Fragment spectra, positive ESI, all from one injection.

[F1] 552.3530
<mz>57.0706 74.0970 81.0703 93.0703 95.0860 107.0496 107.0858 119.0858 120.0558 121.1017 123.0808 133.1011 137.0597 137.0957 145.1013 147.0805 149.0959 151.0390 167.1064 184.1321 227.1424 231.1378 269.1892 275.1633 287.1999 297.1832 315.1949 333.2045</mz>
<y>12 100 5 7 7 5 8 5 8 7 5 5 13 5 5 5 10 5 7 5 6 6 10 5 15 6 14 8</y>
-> Best ion formula, uncertain: C30H50NO8+. Retention time: 7.2 min.
Assigned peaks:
231.1378: C15H19O2+
167.1064: C10H15O2+
151.0390: C8H7O3+
137.0957: C9H13O+
137.0597: C8H9O2+
119.0858: C9H11+
107.0858: C8H11+
107.0496: C7H7O+
95.0860: C7H11+
93.0703: C7H9+
81.0703: C6H9+
74.0970: C4H12N+
57.0706: C4H9+

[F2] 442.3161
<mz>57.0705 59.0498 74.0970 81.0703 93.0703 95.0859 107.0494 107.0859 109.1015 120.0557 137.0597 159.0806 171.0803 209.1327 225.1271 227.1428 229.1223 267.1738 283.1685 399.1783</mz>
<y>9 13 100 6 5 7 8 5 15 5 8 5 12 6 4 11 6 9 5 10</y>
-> Best ion formula, uncertain: C24H44NO6+. Retention time: 7.2 min.
Assigned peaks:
229.1223: C15H17O2+
227.1428: C16H19O+
225.1271: C16H17O+
209.1327: C16H17+
171.0803: C12H11O+
159.0806: C11H11O+
137.0597: C8H9O2+
109.1015: C8H13+
107.0859: C8H11+
107.0494: C7H7O+
95.0859: C7H11+
93.0703: C7H9+
81.0703: C6H9+
74.0970: C4H12N+
59.0498: C3H7O+
57.0705: C4H9+

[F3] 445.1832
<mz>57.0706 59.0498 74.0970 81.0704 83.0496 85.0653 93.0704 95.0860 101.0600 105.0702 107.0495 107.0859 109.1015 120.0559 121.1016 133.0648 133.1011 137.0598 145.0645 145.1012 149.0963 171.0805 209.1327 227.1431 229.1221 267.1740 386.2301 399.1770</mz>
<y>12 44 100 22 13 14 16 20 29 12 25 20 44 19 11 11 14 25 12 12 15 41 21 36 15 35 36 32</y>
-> Best ion formula, uncertain: C22H30NaO8+. Retention time: 7.2 min.
Assigned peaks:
267.1740: C19H23O+
229.1221: C15H17O2+
227.1431: C16H19O+
209.1327: C16H17+
171.0805: C12H11O+
145.0645: C10H9O+
137.0598: C8H9O2+
133.0648: C9H9O+
109.1015: C8H13+
107.0859: C8H11+
107.0495: C7H7O+
105.0702: C8H9+
101.0600: C5H9O2+
95.0860: C7H11+
93.0704: C7H9+
85.0653: C5H9O+
83.0496: C5H7O+
81.0704: C6H9+
59.0498: C3H7O+
57.0706: C4H9+

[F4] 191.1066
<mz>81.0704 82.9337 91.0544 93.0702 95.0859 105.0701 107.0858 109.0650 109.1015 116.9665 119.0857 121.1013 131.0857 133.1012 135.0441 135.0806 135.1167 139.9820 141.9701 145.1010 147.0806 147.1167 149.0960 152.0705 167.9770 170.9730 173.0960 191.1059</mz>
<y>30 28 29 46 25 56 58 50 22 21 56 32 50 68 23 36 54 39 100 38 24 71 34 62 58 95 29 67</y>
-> The ion is C12H15O2+. Retention time: 7.2 min.
Assigned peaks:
191.1059: C12H15O2+ (precursor)
173.0960: C12H13O+ (H2O lost)
147.1167: C11H15+ (CO2 lost)
135.1167: C10H15+ (C2O2 lost)
135.0441: C8H7O2+ (C4H8 lost)
119.0857: C9H11+ (C3H4O2 lost)
109.1015: C8H13+ (C4H2O2 lost)
109.0650: C7H9O+ (C5H6O lost)
107.0858: C8H11+ (C4H4O2 lost)
105.0701: C8H9+ (C4H6O2 lost)
95.0859: C7H11+ (C5H4O2 lost)
93.0702: C7H9+ (C5H6O2 lost)
91.0544: C7H7+
81.0704: C6H9+

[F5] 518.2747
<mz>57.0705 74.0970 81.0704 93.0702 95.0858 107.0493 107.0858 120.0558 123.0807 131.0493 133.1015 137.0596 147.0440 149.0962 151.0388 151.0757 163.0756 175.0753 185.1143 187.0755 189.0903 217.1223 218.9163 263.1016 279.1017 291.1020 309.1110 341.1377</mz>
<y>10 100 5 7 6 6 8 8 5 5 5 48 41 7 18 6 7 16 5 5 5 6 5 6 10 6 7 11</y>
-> Best ion formula, uncertain: C28H40NO8+. Retention time: 7.2 min.
Assigned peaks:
279.1017: C18H15O3+
217.1223: C14H17O2+
187.0755: C12H11O2+
175.0753: C11H11O2+
163.0756: C10H11O2+
151.0757: C9H11O2+
151.0388: C8H7O3+
147.0440: C9H7O2+
137.0596: C8H9O2+
131.0493: C9H7O+
107.0858: C8H11+
107.0493: C7H7O+
95.0858: C7H11+
93.0702: C7H9+
81.0704: C6H9+
57.0705: C4H9+

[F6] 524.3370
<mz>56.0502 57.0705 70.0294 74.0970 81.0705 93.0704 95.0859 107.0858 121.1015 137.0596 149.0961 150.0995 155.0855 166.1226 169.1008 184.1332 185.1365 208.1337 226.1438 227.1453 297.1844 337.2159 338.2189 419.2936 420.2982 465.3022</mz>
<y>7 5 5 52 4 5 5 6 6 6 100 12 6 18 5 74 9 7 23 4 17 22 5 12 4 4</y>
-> Fragments with one fitting formula: 166.1226 C10H16NO+, 155.0855 C12H11+, 107.0858 C8H11+, 93.0704 C7H9+, 74.0970 C4H12N+, 57.0705 C4H9+. Retention time: 7.2 min.

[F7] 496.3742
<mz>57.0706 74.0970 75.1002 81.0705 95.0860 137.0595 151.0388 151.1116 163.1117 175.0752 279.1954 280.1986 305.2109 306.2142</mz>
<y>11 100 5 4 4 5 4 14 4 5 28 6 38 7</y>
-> Best ion formula, uncertain: C27H50N3O5+. Retention time: 7.2 min.
Assigned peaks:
305.2109: C19H29O3+
279.1954: C17H27O3+
175.0752: C11H11O2+
163.1117: C11H15O+
151.1116: C10H15O+
151.0388: C8H7O3+
137.0595: C8H9O2+
95.0860: C7H11+
81.0705: C6H9+
74.0970: C4H12N+
57.0706: C4H9+

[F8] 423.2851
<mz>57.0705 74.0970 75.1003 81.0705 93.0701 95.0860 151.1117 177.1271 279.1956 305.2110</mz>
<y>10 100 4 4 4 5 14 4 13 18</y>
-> Best ion formula, uncertain: C23H39N2O5+. Retention time: 7.2 min.
Assigned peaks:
305.2110: C19H29O3+
279.1956: C17H27O3+
177.1271: C12H17O+
151.1117: C10H15O+
95.0860: C7H11+
93.0701: C7H9+
81.0705: C6H9+
74.0970: C4H12N+
57.0705: C4H9+

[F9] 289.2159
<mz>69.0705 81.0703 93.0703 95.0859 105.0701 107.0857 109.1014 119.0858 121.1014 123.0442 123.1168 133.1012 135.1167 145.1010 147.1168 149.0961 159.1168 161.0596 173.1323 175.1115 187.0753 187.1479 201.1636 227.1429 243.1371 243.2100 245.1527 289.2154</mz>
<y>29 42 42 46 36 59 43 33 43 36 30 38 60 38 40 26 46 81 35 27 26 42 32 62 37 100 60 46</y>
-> The ion is C19H29O2+. Retention time: 7.2 min.
Assigned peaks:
289.2154: C19H29O2+ (precursor)
227.1429: C16H19O+ (C3H10O lost)
201.1636: C15H21+ (C4H8O2 lost)
187.1479: C14H19+
175.1115: C12H15O+
173.1323: C13H17+
161.0596: C10H9O2+
147.1168: C11H15+
135.1167: C10H15+
123.1168: C9H15+
123.0442: C7H7O2+
119.0858: C9H11+
109.1014: C8H13+
107.0857: C8H11+
105.0701: C8H9+
95.0859: C7H11+
93.0703: C7H9+
81.0703: C6H9+
69.0705: C5H9+

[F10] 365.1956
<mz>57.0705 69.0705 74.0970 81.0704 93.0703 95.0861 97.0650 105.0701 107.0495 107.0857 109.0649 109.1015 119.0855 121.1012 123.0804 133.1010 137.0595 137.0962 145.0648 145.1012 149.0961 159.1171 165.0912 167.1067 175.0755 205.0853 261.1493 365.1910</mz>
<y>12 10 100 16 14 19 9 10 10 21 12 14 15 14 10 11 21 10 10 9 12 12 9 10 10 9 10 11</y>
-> Likely formula C20H28O6 ([M+H]+, ion C20H29O6+). Retention time: 7.3 min.
Assigned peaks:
261.1493: C16H21O3+
175.0755: C11H11O2+
167.1067: C10H15O2+
165.0912: C10H13O2+
145.0648: C10H9O+
137.0962: C9H13O+
137.0595: C8H9O2+
119.0855: C9H11+
109.1015: C8H13+
109.0649: C7H9O+
107.0857: C8H11+
107.0495: C7H7O+
105.0701: C8H9+
97.0650: C6H9O+
95.0861: C7H11+
93.0703: C7H9+
81.0704: C6H9+
69.0705: C5H9+
57.0705: C4H9+

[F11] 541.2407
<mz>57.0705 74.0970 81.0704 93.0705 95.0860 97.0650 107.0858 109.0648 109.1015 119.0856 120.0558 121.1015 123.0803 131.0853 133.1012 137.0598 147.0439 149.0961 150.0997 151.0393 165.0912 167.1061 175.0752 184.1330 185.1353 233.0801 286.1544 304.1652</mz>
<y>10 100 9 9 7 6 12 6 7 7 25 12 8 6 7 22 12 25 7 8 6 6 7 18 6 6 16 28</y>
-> Fragments with one fitting formula: 120.0558 C6H6N3+, 119.0856 C9H11+, 109.1015 C8H13+, 109.0648 C7H9O+, 107.0858 C8H11+, 97.0650 C6H9O+, 95.0860 C7H11+, 93.0705 C7H9+, 81.0704 C6H9+, 74.0970 C4H12N+, 57.0705 C4H9+. Retention time: 7.3 min.

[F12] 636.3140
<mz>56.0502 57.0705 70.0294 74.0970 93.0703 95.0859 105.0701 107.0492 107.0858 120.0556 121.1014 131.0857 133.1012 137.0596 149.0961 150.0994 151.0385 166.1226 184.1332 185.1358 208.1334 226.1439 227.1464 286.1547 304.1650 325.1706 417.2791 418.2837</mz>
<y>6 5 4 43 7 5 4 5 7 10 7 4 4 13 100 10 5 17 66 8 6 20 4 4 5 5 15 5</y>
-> Fragments with one fitting formula: 166.1226 C10H16NO+, 120.0556 C6H6N3+, 107.0858 C8H11+, 95.0859 C7H11+, 93.0703 C7H9+, 74.0970 C4H12N+. Retention time: 7.3 min.

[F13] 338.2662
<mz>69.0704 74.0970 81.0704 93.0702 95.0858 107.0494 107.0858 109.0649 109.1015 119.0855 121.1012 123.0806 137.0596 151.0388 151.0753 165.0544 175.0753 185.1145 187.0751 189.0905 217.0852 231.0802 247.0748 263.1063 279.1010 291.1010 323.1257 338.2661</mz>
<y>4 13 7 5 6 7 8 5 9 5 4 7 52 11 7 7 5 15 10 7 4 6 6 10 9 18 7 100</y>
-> The ion is C18H37NNaO3+. Another ion of the same compound would help confirm this. Retention time: 7.3 min.

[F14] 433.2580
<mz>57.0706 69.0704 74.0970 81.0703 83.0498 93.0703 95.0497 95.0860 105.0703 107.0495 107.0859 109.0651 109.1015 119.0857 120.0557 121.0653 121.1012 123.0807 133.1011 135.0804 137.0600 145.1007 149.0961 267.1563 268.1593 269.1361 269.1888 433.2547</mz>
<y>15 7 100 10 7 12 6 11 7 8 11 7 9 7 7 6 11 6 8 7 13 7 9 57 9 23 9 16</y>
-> Best ion formula, uncertain: C25H37O6+. Some main peaks are unassigned, so the spectrum may be mixed. Retention time: 7.3 min.

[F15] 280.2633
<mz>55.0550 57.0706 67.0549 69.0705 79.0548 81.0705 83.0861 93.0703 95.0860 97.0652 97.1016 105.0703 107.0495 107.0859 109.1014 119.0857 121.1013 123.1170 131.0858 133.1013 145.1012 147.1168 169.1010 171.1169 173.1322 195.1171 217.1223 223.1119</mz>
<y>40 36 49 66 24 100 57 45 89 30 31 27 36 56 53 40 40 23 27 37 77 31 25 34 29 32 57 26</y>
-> Best ion formula, uncertain: C18H34NO+. Retention time: 7.3 min.
Assigned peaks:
147.1168: C11H15+
123.1170: C9H15+
119.0857: C9H11+
109.1014: C8H13+
107.0859: C8H11+
107.0495: C7H7O+
105.0703: C8H9+
97.1016: C7H13+
97.0652: C6H9O+
95.0860: C7H11+
93.0703: C7H9+
83.0861: C6H11+
81.0705: C6H9+
79.0548: C6H7+
69.0705: C5H9+
67.0549: C5H7+
57.0706: C4H9+
55.0550: C4H7+

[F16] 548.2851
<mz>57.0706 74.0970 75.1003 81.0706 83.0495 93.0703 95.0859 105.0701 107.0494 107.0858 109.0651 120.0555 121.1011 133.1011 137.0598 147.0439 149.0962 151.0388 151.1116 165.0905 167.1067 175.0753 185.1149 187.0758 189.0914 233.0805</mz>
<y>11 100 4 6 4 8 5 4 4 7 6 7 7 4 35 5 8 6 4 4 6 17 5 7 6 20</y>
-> Best ion formula, uncertain: C29H42NO9+. Retention time: 7.3 min.
Assigned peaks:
233.0805: C13H13O4+
189.0914: C12H13O2+
187.0758: C12H11O2+
175.0753: C11H11O2+
167.1067: C10H15O2+
165.0905: C10H13O2+
151.1116: C10H15O+
151.0388: C8H7O3+
147.0439: C9H7O2+
137.0598: C8H9O2+
109.0651: C7H9O+
107.0858: C8H11+
107.0494: C7H7O+
105.0701: C8H9+
95.0859: C7H11+
93.0703: C7H9+
83.0495: C5H7O+
81.0706: C6H9+
57.0706: C4H9+

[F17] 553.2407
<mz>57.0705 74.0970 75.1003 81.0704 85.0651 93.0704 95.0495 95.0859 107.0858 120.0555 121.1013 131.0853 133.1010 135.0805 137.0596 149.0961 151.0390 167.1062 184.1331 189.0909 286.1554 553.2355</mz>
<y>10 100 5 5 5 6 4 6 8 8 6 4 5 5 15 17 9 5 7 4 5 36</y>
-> Likely formula C29H38O9 ([M+Na]+, ion C29H38NaO9+). Some main peaks are unassigned, so the spectrum may be mixed. Retention time: 7.3 min.

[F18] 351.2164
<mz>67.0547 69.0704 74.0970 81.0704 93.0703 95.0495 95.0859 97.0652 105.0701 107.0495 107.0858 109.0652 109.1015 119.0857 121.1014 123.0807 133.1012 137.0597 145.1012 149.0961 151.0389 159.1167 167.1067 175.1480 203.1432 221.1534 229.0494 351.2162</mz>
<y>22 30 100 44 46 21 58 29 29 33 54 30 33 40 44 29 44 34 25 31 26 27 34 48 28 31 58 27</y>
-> Likely formula C20H30O5 ([M+H]+, ion C20H31O5+). Retention time: 7.3 min.
Assigned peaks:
351.2162: C20H31O5+ (precursor)
221.1534: C14H21O2+
203.1432: C14H19O+
175.1480: C13H19+
167.1067: C10H15O2+
151.0389: C8H7O3+
137.0597: C8H9O2+
119.0857: C9H11+
109.1015: C8H13+
109.0652: C7H9O+
107.0858: C8H11+
107.0495: C7H7O+
105.0701: C8H9+
97.0652: C6H9O+
95.0859: C7H11+
95.0495: C6H7O+
93.0703: C7H9+
81.0704: C6H9+
69.0704: C5H9+
67.0547: C5H7+

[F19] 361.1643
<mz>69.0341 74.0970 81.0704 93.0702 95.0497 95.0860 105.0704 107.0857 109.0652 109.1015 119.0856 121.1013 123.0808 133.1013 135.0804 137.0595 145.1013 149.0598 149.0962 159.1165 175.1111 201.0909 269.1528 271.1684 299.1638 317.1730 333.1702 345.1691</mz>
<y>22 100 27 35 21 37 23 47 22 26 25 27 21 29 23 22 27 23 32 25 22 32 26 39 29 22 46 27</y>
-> The ion is C20H25O6+. Retention time: 7.3 min.
Assigned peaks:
333.1702: C19H25O5+ (CO lost)
201.0909: C13H13O2+
149.0598: C9H9O2+
137.0595: C8H9O2+
119.0856: C9H11+
109.1015: C8H13+
109.0652: C7H9O+
107.0857: C8H11+
105.0704: C8H9+
95.0860: C7H11+
95.0497: C6H7O+
93.0702: C7H9+
81.0704: C6H9+
69.0341: C4H5O+

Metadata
Source given for the study: environmental samples
MS platform: Q Exactive HF
Preparation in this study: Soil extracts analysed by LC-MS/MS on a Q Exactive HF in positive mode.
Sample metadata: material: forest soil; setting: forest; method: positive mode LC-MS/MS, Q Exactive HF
Title: Tuebingen Forest Soil Meta-Metabolome
Tags: Soil, Meta-Metabolome
